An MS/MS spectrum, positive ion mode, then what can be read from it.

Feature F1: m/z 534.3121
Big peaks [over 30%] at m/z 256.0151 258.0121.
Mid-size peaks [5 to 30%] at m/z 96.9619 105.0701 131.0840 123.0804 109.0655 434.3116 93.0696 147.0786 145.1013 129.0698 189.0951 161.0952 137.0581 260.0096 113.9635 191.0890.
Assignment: Fragments with one fitting formula: 145.1013 C11H13+, 129.0698 C10H9+, 109.0655 C7H9O+, 105.0701 C8H9+, 93.0696 C7H9+.
